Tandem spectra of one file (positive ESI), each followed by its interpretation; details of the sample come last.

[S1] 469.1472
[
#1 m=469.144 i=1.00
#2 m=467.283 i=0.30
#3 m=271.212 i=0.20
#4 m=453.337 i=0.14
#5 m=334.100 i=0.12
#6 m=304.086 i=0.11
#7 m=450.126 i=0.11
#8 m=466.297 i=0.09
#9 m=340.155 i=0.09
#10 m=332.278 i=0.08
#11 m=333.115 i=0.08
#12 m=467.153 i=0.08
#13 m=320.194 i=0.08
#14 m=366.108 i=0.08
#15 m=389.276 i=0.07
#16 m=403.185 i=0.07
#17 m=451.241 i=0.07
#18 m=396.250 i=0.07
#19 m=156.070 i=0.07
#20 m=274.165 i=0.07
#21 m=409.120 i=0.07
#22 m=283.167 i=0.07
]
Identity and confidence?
Precursor loses C2H4O2 to 409.120. Formula: undetermined. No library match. Retention time: 1177 s.

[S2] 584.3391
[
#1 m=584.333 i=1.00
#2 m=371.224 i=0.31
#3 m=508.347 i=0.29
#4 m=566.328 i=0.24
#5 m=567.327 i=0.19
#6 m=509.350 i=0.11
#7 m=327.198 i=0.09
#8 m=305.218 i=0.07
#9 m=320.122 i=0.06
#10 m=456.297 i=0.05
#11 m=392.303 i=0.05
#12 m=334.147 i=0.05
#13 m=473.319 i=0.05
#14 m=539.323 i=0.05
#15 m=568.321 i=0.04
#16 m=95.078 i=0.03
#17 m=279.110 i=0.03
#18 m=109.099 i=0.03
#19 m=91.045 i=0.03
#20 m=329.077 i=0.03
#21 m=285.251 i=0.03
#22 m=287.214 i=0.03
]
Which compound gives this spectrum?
Precursor loses H2O to 566.328. Candidate ion formulas, none certain: C27H55NO8PS+, score 0.10. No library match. Retention time: 1123 s.

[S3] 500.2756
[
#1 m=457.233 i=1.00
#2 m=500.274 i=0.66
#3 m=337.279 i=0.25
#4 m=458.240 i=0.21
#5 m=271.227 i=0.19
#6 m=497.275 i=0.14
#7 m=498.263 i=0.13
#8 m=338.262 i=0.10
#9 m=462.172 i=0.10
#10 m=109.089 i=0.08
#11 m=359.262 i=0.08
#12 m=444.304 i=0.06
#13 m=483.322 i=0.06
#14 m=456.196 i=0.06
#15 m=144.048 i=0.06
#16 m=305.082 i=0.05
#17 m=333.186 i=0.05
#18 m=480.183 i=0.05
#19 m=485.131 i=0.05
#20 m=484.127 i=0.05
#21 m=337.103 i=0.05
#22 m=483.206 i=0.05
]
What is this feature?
Tentatively the lipid LPE 18:2 (C23H44NO7P, [M+Na]+). Confidence 0.58. Retention time: 1237 s.
Peak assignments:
- 271.227 C16H31O3+
- 457.233 C21H39NaO7P+ (C2H5N lost)
- 500.274 C23H44NNaO7P+ (precursor)

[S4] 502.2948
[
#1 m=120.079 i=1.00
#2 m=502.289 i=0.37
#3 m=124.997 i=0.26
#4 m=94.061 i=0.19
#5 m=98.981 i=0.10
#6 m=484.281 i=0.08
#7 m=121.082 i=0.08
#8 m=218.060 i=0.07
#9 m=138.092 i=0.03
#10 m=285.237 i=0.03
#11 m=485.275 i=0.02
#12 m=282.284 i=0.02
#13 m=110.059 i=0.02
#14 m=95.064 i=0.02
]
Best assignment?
Candidate ion formulas, none certain: C24H44N3O6S+, score 0.35. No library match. Retention time: 1140 s.

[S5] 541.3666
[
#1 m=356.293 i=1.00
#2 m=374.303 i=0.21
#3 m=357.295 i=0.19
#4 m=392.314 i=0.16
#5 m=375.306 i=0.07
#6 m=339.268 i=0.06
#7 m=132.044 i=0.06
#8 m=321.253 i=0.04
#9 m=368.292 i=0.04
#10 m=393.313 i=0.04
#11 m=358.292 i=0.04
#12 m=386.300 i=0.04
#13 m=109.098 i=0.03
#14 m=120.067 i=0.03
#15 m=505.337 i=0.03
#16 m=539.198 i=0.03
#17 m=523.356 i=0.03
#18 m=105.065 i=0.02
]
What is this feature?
Candidate ion formulas, none certain: C32H49N2O5+, score 0.22. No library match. Retention time: 1238 s.

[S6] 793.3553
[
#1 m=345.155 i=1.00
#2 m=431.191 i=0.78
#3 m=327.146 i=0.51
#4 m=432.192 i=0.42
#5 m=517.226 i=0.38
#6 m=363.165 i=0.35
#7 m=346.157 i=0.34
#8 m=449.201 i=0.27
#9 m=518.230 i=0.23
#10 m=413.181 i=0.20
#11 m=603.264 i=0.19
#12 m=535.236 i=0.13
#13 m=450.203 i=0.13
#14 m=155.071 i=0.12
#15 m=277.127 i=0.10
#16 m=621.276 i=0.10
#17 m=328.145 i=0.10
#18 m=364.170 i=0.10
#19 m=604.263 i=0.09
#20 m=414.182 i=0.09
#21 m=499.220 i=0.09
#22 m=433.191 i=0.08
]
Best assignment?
Tentatively CC(O)CC(=O)OC(C)CC(=O)OC(C)CC(=O)OC(C)CC(=O)OC(C)CC(=O)OC(C)CC(=O)OC(C)CC(=O)OC(C)CC(=O)OC(C)CC(=O)O (C36H56O19, [M+H]+). Confidence 0.59. Retention time: 1152 s.
Chance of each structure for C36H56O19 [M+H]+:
- 0.59 CC(O)CC(=O)OC(C)CC(=O)OC(C)CC(=O)OC(C)CC(=O)OC(C)CC(=O)OC(C)CC(=O)OC(C)CC(=O)OC(C)CC(=O)OC(C)CC(=O)O
- 0.41 other
Peak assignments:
- 155.071 C8H11O3+
- 277.127 C12H21O7+
- 327.146 C16H23O7+
- 345.155 C16H25O8+
- 363.165 C16H27O9+
- 413.181 C20H29O9+
- 431.191 C20H31O10+
- 449.201 C20H33O11+
- 499.220 C24H35O11+
- 517.226 C24H37O12+
- 535.236 C24H39O13+
- 603.264 C28H43O14+
- 621.276 C28H45O15+

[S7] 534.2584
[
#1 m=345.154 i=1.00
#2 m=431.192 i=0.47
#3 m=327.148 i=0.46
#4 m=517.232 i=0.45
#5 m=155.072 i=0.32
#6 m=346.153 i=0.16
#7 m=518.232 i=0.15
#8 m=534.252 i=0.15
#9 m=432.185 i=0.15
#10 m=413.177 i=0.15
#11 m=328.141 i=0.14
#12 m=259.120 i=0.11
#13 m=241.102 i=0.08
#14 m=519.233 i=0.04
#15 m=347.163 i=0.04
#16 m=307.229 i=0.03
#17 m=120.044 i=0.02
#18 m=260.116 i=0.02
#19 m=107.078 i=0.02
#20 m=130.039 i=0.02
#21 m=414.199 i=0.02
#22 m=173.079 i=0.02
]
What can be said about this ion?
Precursor loses NH3 to 517.232. Candidate ion formulas, none certain: C30H36N3O6+, score 0.25; C28H37N3NaO6+, score 0.17. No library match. Retention time: 1220 s.

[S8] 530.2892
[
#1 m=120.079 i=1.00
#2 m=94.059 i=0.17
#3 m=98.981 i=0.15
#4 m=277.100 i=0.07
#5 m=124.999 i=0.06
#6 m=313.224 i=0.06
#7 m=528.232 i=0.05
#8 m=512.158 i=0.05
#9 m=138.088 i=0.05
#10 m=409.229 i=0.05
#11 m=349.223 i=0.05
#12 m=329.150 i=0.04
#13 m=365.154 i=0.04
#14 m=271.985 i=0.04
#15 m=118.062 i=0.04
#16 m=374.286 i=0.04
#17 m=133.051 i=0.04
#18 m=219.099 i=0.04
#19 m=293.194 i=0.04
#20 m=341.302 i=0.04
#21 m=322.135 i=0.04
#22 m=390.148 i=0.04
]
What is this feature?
Formula: undetermined. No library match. Retention time: 1176 s.

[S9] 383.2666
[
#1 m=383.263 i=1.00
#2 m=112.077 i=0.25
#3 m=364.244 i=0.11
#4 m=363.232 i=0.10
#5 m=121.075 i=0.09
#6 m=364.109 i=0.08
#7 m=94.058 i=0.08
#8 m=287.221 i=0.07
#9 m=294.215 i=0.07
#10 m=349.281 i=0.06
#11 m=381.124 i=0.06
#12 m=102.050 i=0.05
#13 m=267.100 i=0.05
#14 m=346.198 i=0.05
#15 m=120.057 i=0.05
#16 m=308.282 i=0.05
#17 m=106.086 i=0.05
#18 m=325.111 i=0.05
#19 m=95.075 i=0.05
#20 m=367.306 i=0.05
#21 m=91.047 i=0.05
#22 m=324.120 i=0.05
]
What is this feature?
Composition C22H36N2NaO2+; not identified further. Another ion of the same compound would help confirm this. Retention time: 1183 s.

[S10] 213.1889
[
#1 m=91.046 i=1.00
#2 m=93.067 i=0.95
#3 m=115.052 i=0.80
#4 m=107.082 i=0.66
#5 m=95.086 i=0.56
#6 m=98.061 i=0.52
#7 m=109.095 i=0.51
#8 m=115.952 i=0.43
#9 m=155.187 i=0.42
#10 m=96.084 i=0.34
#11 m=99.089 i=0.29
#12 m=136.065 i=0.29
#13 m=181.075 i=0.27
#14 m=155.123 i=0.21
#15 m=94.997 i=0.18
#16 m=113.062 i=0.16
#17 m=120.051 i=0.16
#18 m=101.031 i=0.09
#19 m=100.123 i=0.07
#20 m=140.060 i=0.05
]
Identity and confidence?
Formula: undetermined. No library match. Retention time: 1157 s.

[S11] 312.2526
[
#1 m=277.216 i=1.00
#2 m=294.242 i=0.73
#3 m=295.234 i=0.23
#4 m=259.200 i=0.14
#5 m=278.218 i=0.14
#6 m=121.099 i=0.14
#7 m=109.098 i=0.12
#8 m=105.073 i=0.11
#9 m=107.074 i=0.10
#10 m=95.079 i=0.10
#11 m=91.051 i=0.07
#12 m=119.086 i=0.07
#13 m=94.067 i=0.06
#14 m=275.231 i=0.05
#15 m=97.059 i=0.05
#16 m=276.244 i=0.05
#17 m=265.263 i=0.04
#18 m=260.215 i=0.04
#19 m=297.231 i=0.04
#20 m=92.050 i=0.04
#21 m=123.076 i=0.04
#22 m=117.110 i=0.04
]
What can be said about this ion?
Ion formula probably C18H34NO3+. Confidence 0.88. Retention time: 1231 s.
Peak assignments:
- 119.086 C9H11+
- 121.099 C9H13+
- 277.216 C18H29O2+ (H2O + NH3 lost)
- 294.242 C18H32NO2+ (H2O lost)

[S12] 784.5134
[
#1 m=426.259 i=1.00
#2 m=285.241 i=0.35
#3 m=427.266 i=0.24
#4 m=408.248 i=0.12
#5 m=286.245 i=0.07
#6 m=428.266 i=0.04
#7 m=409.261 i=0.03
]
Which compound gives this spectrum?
Ion formula probably C42H75NO10P+. Confidence 0.53. Retention time: 1138 s.
Peak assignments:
- 285.241 C17H33O3+

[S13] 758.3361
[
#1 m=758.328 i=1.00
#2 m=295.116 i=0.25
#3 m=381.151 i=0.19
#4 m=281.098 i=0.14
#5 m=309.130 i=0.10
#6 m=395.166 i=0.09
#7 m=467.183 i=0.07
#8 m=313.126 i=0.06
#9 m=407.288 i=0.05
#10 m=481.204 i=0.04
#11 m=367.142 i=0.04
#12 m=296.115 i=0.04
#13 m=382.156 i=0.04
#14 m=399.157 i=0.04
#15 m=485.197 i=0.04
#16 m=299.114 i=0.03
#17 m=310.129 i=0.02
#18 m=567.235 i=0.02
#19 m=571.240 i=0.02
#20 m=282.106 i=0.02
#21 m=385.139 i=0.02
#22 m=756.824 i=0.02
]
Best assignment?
Candidate ion formulas, none certain: C46H48NO9+, score 0.11; C39H52NO14+, score 0.09. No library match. Retention time: 1197 s.

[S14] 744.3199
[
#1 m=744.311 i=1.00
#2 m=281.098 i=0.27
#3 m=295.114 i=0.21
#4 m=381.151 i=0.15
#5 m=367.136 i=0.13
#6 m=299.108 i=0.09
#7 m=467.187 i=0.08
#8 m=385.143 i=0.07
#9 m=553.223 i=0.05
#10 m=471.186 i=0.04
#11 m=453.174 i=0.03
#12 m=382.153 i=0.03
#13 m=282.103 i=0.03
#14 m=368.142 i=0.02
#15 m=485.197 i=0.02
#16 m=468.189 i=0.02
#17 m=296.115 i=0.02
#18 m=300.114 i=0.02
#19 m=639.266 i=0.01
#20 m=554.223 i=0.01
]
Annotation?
Candidate ion formulas, none certain: C45H46NO9+, score 0.10; C38H50NO14+, score 0.09. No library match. Retention time: 1140 s.

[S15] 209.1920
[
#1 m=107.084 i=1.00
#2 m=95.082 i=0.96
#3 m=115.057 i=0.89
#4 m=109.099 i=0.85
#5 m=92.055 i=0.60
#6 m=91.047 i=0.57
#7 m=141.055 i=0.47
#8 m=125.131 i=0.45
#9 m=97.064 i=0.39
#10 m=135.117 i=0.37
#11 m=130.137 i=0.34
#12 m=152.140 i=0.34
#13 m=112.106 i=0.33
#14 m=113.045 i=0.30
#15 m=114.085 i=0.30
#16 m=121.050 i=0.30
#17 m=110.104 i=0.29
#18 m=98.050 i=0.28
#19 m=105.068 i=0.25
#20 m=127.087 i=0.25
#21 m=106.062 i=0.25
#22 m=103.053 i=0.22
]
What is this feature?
Low-mass fragments fit 135.117 C10H15+. Formula: undetermined. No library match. Retention time: 1154 s.

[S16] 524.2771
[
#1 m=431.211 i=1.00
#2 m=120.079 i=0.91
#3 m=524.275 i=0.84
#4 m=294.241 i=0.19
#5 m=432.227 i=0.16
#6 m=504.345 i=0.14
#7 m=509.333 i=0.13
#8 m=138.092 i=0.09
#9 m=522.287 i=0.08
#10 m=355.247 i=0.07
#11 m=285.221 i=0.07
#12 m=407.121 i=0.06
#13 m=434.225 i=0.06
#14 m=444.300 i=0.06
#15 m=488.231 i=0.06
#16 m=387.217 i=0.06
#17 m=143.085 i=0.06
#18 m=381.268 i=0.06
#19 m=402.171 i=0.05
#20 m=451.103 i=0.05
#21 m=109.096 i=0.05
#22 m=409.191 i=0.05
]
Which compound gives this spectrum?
Candidate ion formulas, none certain: C29H38N3O6+, score 0.19. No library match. Retention time: 1173 s.

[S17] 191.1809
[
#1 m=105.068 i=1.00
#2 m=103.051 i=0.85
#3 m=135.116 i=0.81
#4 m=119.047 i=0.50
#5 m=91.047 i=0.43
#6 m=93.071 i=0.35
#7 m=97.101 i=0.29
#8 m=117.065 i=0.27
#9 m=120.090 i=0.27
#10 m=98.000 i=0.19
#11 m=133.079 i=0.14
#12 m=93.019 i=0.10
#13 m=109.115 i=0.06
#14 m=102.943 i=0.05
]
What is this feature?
Low-mass fragments fit 97.101 C7H13+, 93.071 C7H9+. Formula: undetermined. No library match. Retention time: 1155 s.

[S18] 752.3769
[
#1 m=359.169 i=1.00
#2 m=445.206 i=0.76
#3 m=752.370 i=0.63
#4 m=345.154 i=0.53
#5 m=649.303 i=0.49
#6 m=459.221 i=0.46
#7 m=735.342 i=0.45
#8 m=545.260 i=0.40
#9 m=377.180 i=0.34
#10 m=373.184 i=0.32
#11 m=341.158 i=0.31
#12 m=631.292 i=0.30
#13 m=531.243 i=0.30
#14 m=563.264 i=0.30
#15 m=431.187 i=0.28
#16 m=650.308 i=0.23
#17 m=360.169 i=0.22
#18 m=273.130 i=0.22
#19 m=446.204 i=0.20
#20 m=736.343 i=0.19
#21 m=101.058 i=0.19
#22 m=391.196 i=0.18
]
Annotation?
Precursor loses NH3 to 735.342. Formula: undetermined. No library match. Retention time: 1193 s.

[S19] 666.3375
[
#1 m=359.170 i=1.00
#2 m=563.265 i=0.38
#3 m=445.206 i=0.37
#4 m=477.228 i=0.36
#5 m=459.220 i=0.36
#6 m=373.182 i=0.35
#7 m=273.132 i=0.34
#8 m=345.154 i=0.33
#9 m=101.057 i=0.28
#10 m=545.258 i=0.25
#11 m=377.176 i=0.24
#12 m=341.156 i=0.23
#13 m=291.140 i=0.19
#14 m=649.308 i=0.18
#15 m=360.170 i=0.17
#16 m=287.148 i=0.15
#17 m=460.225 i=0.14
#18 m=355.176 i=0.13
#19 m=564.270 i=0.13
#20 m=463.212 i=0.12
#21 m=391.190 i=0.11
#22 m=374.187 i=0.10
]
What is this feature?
Precursor loses NH3 to 649.308. Candidate ion formulas, none certain: C30H52NO15+, score 0.23; C36H48N3O9+, score 0.17; C29H52N3O14+, score 0.11. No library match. Retention time: 1130 s.

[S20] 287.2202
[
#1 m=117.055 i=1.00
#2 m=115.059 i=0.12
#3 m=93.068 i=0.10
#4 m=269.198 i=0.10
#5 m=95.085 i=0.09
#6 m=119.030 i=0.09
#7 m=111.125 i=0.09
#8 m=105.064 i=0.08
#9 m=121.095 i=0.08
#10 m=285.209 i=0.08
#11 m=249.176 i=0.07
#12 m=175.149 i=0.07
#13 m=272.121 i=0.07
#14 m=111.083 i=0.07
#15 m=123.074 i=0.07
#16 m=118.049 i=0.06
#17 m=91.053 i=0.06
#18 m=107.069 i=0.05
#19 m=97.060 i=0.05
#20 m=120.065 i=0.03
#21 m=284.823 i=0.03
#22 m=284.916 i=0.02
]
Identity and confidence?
Candidate ion formulas, none certain: C16H31O4+, score 0.20. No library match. Retention time: 1162 s.

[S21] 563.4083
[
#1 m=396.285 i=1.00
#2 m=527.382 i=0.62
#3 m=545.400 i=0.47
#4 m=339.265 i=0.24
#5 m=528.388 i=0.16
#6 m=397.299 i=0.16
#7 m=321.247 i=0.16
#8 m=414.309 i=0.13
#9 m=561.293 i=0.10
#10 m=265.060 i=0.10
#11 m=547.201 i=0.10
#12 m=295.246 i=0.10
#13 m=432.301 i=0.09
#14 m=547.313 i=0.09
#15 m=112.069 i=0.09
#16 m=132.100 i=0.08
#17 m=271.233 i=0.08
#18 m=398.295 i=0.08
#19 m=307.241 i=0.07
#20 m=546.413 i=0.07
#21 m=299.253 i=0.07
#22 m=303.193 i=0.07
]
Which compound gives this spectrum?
Precursor loses 2 H2O to 527.382. Formula: undetermined. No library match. Retention time: 1169 s.

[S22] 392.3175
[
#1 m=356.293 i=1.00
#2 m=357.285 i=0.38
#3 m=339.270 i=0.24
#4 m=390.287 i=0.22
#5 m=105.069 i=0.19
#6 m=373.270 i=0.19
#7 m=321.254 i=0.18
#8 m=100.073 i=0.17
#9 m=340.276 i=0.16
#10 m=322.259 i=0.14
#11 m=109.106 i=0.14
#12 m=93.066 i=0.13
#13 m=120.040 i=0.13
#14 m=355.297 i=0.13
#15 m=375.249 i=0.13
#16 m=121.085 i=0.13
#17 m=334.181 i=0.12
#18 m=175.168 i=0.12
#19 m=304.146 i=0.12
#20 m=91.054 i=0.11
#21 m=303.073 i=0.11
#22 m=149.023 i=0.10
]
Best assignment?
Ion formula probably C24H42NO3+. Confidence 0.60. Retention time: 1238 s.
Chance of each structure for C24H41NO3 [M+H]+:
- 0.29 CC(CCC(N)=O)C1CCC2C3CCC4CC(O)CCC4(C)C3CC(O)C12C
- 0.12 CC(CCC(N)=O)C1CCC2C3C(O)CC4CC(O)CCC4(C)C3CCC12C
- 0.04 CC(CCC(=O)O)C1CCC2C3CCC4CC(N)CCC4(C)C3CC(O)C12C
- 0.55 other
Peak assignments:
- 91.054 C7H7+
- 105.069 C8H9+
- 121.085 C5H13O3+
- 149.023 C8H5O3+
- 175.168 C10H23O2+
- 321.254 C24H33+ (H9NO3 lost)
- 339.270 C24H35O+ (2 H2O + NH3 lost)
- 356.293 C24H38NO+ (2 H2O lost)

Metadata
Organism: Bacteria (unidentified marine isolate)
Instrument: micrOTOF-Q II
Study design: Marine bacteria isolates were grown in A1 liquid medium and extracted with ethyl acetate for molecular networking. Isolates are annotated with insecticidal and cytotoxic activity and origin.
Material: bacterial culture extract
Medium: A1 liquid medium
Method: C18 reverse phase, ESI positive, micrOTOF-Q II
Extract: ethyl acetate
Insecticidal activity class: B
Study: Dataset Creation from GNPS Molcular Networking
Keywords: Marine, Bacteria
